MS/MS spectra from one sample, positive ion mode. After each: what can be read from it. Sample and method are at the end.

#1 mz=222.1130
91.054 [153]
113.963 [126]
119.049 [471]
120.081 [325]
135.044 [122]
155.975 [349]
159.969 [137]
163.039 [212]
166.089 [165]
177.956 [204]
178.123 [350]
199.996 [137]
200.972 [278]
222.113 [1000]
The ion is C12H16NO3+. RT = 1.0 min

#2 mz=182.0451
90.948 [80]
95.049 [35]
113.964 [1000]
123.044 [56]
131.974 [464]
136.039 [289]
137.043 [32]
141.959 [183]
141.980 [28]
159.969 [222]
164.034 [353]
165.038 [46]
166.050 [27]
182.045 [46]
The ion is C8H8NO4+. A better scan would help confirm this. Much of the strong signal is not assigned to this ion. RT = 0.9 min

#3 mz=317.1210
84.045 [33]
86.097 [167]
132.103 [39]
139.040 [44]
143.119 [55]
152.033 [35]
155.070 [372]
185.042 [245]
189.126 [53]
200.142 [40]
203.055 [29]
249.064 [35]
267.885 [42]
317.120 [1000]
By mass alone: 86.097 C5H12N+, 84.045 C4H6NO+. RT = 1.0 min

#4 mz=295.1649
86.097 [311] [C5H12N+]
87.100 [20]
107.049 [34] [C7H7O+]
134.060 [19] [C8H8NO+]
135.044 [9]
136.076 [24] [C8H10NO+]
161.060 [15] [C10H9O2+]
162.091 [56] [C10H12NO+]
165.055 [10]
190.086 [52] [C11H12NO2+]
208.097 [35] [C11H14NO3+]
232.928 [9]
249.160 [40] [C14H21N2O2+]
295.165 [1000] [precursor]
Tentatively Ile-Tyr, CCC(C)C(N)C(=O)NC(Cc1ccc(O)cc1)C(=O)O or a related isomer (C15H22N2O4, [M+H]+). Likely class: Carboxylic acids and derivatives. RT = 0.8 min.
Possible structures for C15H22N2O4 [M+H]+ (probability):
0.15 H-Leu-Tyr-OH, CC(C)CC(N)C(=O)NC(Cc1ccc(O)cc1)C(=O)O
0.05 Ile-Tyr, CCC(C)C(N)C(=O)NC(Cc1ccc(O)cc1)C(=O)O
0.80 other

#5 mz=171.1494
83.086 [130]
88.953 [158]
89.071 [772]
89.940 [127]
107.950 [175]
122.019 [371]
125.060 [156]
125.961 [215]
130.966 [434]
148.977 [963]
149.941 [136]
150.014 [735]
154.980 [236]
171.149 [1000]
Ion formula probably C9H19N2O+. A better scan would help confirm this. Much of the strong signal is not assigned to this ion. RT = 1.0 min

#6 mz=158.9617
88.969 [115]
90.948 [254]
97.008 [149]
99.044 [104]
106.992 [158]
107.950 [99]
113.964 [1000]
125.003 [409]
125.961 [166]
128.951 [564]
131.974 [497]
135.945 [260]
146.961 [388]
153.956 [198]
Reads as inorganic or metal-containing ion. RT = 0.9 min

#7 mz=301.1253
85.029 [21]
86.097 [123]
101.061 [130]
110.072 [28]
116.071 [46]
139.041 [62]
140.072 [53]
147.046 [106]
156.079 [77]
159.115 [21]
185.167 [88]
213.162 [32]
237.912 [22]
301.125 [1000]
By mass alone: 86.097 C5H12N+, 85.029 C4H5O2+. RT = 1.0 min

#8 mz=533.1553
130.050 [247] [C5H8NO3+]
131.047 [162]
170.029 [144] [C3H8NO7+]
177.033 [1000]
188.071 [255] [C11H10NO2+]
196.043 [971] [C9H10NO2S+]
198.022 [276] [C8H8NO3S+]
210.022 [332] [C9H8NO3S+]
233.063 [140]
251.048 [328]
299.069 [312] [C12H15N2O5S+]
306.079 [145]
337.054 [135]
354.083 [172]
Ion C20H29N4O11S+, likely [M+H]+ of C20H28N4O11S; structure open. Likely class: Carboxylic acids and derivatives. RT = 1.0 min

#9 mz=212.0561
88.076 [119]
95.049 [89] [C6H7O+]
98.976 [75]
110.060 [541] [C6H8NO+]
122.060 [69] [C7H8NO+]
138.055 [904] [C7H8NO2+]
139.040 [73] [C7H7O3+]
139.060 [108]
164.034 [218] [C8H6NO3+]
166.050 [1000] [C8H8NO3+]
167.056 [138]
167.072 [94]
177.009 [63]
194.045 [107] [C9H8NO4+]
[M+H]+ of C9H9NO5, probably DIMBOA, COc1ccc2c(c1)OC(O)C(=O)N2O. Likely class: Benzoxazines. RT = 0.9 min.
Possible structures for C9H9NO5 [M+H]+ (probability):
0.78 DIMBOA, COc1ccc2c(c1)OC(O)C(=O)N2O
0.22 other

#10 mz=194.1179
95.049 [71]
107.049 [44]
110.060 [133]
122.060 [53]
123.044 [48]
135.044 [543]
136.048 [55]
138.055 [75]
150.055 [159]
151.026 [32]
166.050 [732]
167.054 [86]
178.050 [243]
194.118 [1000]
Ion formula probably C11H16NO2+. RT = 0.9 min

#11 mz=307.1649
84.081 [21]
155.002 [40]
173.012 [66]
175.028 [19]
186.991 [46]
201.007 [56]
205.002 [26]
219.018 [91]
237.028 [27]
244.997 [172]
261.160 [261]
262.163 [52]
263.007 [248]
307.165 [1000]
Probably not a sample metabolite as such: calcium adduct ion, CaC10H27N4O4+. RT = 0.7 min

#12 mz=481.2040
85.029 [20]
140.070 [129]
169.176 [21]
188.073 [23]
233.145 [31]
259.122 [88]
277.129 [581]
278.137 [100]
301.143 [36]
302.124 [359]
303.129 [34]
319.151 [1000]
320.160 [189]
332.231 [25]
Formula candidates: C19H33N2O12+, score 0.23. Losses from the precursor: C6H10O5 to 319.151. RT = 1.0 min

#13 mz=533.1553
130.050 [289] [C5H8NO3+]
166.052 [209]
177.033 [1000]
196.043 [759] [C9H10NO2S+]
198.022 [430] [C8H8NO3S+]
210.022 [369] [C9H8NO3S+]
231.046 [144] [C4H11N2O9+]
251.049 [312]
299.069 [269] [C12H15N2O5S+]
306.078 [75]
309.059 [77]
323.079 [207]
354.081 [160]
426.102 [82] [C18H20NO11+]
Ion C20H29N4O11S+, likely [M+H]+ of C20H28N4O11S; structure open. Likely class: Carboxylic acids and derivatives. RT = 0.9 min

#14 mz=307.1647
84.081 [23] [C5H10N+]
128.107 [13] [C7H14NO+]
216.102 [19] [C13H14NO2+]
261.159 [256] [C15H21N2O2+]
262.108 [6]
262.163 [51]
307.165 [1000] [precursor]
Ion formula probably C16H23N2O4+. A better scan would help confirm this. RT = 0.8 min

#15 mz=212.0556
98.975 [283]
110.060 [529] [C6H8NO+]
111.044 [331] [C6H7O2+]
116.986 [212]
136.039 [248] [C7H6NO2+]
138.055 [791] [C7H8NO2+]
139.039 [1000] [C7H7O3+]
140.042 [95]
158.997 [350]
164.034 [853] [C8H6NO3+]
166.050 [295] [C8H8NO3+]
177.007 [215]
186.991 [155]
205.002 [89]
Tentatively DIMBOA, COc1ccc2c(c1)OC(O)C(=O)N2O (C9H9NO5, [M+H]+). RT = 0.7 min.
Possible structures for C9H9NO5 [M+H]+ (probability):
0.67 DIMBOA, COc1ccc2c(c1)OC(O)C(=O)N2O
0.03 2,5-dihydroxy-7-methoxy-4H-1,4-benzoxazin-3-one, COc1cc(O)c2c(c1)OC(O)C(=O)N2
0.30 other

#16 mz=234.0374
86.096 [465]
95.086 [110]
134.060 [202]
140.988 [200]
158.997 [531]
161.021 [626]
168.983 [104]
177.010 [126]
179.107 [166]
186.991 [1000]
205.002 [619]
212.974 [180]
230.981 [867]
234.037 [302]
The ion is C9H9NNaO5+. This ion alone may not settle the call. Much of the strong signal is not assigned to this ion. RT = 0.6 min

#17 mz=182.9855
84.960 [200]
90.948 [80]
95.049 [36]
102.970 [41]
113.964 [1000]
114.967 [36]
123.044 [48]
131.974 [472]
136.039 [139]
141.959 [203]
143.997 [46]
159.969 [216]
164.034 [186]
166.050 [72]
Reads as inorganic or metal-containing ion. RT = 0.9 min

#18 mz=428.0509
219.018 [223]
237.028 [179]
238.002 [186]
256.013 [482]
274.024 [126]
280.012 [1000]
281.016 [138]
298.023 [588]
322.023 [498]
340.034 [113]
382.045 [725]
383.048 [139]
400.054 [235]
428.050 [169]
Reads as metal adduct ion. RT = 0.8 min

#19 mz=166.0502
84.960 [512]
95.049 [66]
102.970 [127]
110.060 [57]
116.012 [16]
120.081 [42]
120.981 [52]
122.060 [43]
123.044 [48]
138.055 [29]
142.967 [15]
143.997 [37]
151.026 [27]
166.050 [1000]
The ion is C8H8NO3+. May be an in-source fragment. RT = 0.9 min

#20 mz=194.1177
95.049 [25] [C6H7O+]
107.049 [48] [C7H7O+]
110.060 [29] [C6H8NO+]
113.964 [27]
122.060 [24] [C7H8NO+]
135.044 [530] [C8H7O2+]
136.047 [50]
140.070 [34] [C7H10NO2+]
149.961 [26]
150.055 [186] [C8H8NO2+]
166.050 [145]
170.973 [31]
178.050 [272]
194.118 [1000] [precursor]
Ion C11H16NO2+, likely [M+H]+ of C11H15NO2; structure open. RT = 0.8 min

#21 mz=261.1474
84.045 [217] [C4H6NO+]
84.961 [38]
86.097 [1000] [C5H12N+]
87.100 [67]
102.056 [36]
109.029 [33]
130.050 [156] [C5H8NO3+]
132.102 [550] [C6H14NO2+]
133.107 [48]
143.120 [58]
148.060 [64] [C5H10NO4+]
198.112 [155] [C10H16NO3+]
237.908 [63]
244.118 [119] [C11H18NO5+]
Ion C11H21N2O5+, likely [M+H]+ of C11H20N2O5; structure open. RT = 1.0 min.
Possible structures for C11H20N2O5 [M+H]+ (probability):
0.15 gamma-Glutamylleucine, CC(C)CC(NC(=O)CCC(N)C(=O)O)C(=O)O
0.08 gamma-Glu-Ile, CCC(C)C(NC(=O)CCC(N)C(=O)O)C(=O)O
0.77 other

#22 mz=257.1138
84.960 [218]
89.060 [833] [C4H9O2+]
97.029 [165] [C5H5O2+]
123.118 [429]
133.088 [597] [C9H11N+•]
138.056 [176]
140.070 [1000] [C7H10NO2+]
149.061 [183]
164.036 [197]
166.050 [685] [C8H8NO3+]
216.953 [153]
217.032 [155]
234.994 [167]
239.149 [648]
Ion formula probably C11H17N2O5+. A better scan would help confirm this. RT = 0.9 min

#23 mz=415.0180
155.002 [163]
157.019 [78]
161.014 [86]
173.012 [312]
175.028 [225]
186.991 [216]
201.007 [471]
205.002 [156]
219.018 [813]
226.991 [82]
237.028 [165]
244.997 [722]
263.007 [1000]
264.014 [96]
Reads as metal adduct ion. RT = 0.7 min

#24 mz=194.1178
107.049 [39] [C7H7O+]
113.964 [31]
132.044 [29] [C8H6NO+]
135.044 [551] [C8H7O2+]
136.047 [51]
150.055 [151] [C8H8NO2+]
151.027 [76]
164.034 [41]
166.050 [262]
169.037 [29]
170.973 [30]
178.050 [229]
179.021 [43]
194.118 [1000] [precursor]
Ion C11H16NO2+, likely [M+H]+ of C11H15NO2; structure open. RT = 1.0 min

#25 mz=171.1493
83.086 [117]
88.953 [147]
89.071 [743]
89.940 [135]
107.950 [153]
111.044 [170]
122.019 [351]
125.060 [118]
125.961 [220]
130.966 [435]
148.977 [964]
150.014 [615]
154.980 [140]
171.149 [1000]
Ion formula probably C9H19N2O+. A better scan would help confirm this. Much of the strong signal is not assigned to this ion. RT = 0.9 min

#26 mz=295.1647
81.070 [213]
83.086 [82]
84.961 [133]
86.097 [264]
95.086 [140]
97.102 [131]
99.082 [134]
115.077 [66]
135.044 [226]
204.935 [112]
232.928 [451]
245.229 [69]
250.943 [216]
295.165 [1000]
Ion formula probably C15H23N2O4+. A better scan would help confirm this. RT = 0.9 min

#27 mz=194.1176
107.049 [46] [C7H7O+]
125.060 [42] [C7H9O2+]
135.044 [555] [C8H7O2+]
136.048 [56]
136.076 [137] [C8H10NO+]
137.047 [35]
137.060 [54] [C8H9O2+]
140.070 [33] [C7H10NO2+]
150.055 [223] [C8H8NO2+]
153.055 [134]
166.050 [166]
178.050 [328]
179.070 [35]
194.118 [1000] [precursor]
Ion C11H16NO2+, likely [M+H]+ of C11H15NO2; structure open. A better scan would help confirm this. RT = 0.7 min

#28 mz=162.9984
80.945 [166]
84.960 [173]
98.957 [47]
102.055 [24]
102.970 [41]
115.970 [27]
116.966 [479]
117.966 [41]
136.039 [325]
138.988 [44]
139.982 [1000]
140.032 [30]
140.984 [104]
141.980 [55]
Reads as inorganic or metal-containing ion. RT = 0.9 min

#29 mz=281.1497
81.071 [35] [C6H9+]
83.086 [86] [C6H11+]
95.086 [36] [C7H11+]
97.102 [61] [C7H13+]
121.029 [32] [C7H5O2+]
134.061 [89]
136.064 [62] [C7H8N2O+•]
168.068 [66] [C11H8N2+•]
176.073 [27]
220.100 [58]
235.144 [232] [C13H19N2O2+]
245.231 [30]
251.070 [69]
281.149 [1000] [precursor]
Ion formula probably C14H21N2O4+. RT = 0.9 min.
Possible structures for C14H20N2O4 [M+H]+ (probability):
0.14 O=C1CC(N2C(C(=O)O)CCC3CCCCC32)C(=O)N1
0.06 CN1C(=O)CC(N2C(C(=O)O)CC3CCCCC32)C1=O
0.80 other

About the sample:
Source: Zea mays with Bacillus subtilis
Instrument: Q-Exactive
Preparation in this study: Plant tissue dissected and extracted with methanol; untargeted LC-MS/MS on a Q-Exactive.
Treatment: Bacillus subtilis inoculation
Extract: methanol
Material: corn plant tissue
Data set: Corn-Bacillus Interaction V
